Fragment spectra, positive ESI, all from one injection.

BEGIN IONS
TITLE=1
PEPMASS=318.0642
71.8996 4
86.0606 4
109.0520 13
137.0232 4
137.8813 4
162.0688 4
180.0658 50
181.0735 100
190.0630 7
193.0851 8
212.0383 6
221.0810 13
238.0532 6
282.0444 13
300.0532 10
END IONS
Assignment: Reads as calcium adduct ion (CaC14H16NO5+). Estimated probability 0.51. Observed at 2.6 min.

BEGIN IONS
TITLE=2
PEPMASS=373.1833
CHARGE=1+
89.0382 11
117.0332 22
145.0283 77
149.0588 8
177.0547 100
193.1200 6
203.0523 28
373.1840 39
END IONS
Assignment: Tentative formulas, best first: C16H30NaO8+ (score 0.60, explains 78%); C22H29O3S+ (score 0.35, explains 73%). The first would be C16H30O8 as [M+Na]+. If C16H30NaO8+: main product ions: 203.0523 C6H12NaO6+, 193.1200 C10H18NaO2+, 177.0547 C10H9O3+, 149.0588 C9H9O2+, 145.0283 C9H5O2+, 117.0332 C8H5O+, 89.0382 C7H5+. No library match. Observed at 2.9 min.

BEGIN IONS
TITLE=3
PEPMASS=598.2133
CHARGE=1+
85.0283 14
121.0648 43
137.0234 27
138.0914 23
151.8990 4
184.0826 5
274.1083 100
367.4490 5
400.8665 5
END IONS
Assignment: Likely formula C27H35NO14 ([M+H]+, ion C27H36NO14+). Estimated probability 0.96. Observed at 3.0 min.
Peak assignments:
138.0914 = C8H12NO+
137.0234 = C7H5O3+
121.0648 = C8H9O+
85.0283 = C4H5O2+

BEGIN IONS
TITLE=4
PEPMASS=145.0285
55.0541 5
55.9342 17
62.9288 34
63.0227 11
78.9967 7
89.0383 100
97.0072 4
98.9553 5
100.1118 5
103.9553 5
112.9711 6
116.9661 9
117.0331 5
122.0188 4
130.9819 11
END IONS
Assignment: Tentative composition C9H5O2+. Estimated probability 0.51. Observed at 3.2 min.
Peak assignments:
117.0331 = C8H5O+ (loss of CO)
89.0383 = C7H5+ (loss of C2O2)
63.0227 = C5H3+ (loss of C4H2O2)

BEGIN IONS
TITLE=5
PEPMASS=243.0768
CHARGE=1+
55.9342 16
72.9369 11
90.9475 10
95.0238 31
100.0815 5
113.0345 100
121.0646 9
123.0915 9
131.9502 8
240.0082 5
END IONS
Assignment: Low-mass fragments fit 121.0646 C8H9O+, 95.0238 C4H3N2O+. Tentative formulas, best first: C13H11N2O3+ (score 0.41, explains 54%). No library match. Observed at 3.2 min.

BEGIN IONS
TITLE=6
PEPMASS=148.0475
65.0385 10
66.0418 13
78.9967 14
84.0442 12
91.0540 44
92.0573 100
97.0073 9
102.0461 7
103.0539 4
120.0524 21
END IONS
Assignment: Composition C9H7O2+; not identified further. What was isolated is the M+1 isotope of that ion. Observed at 3.3 min.

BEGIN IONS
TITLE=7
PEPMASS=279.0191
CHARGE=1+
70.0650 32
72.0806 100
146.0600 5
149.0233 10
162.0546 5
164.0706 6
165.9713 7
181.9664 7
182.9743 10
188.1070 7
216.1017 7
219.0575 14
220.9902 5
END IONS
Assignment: Low-mass fragments fit 72.0806 C4H10N+, 70.0650 C4H8N+. Often a marker: 70.0650 (proline immonium); isomers are possible. No confident formula. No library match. Observed at 3.4 min.

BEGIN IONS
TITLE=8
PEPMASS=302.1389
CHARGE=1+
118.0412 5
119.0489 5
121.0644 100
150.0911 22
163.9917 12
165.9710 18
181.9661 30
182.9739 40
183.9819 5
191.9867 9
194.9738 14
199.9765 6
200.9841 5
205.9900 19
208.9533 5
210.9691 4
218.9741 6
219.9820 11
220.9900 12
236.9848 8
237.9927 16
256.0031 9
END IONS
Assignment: Likely formula C17H19NO4 ([M+H]+, ion C17H20NO4+). Much of the strong signal is not assigned to this ion. Observed at 3.5 min.

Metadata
Species: Piper
Instrument: Orbitrap ID-X
Preparation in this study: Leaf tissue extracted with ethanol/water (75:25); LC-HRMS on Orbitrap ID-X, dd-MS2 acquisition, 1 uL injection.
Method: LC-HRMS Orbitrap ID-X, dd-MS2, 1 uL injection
Extract: ethanol/water 75:25
Material: leaf
Dataset: Piper Plants LC-HRMS Screening
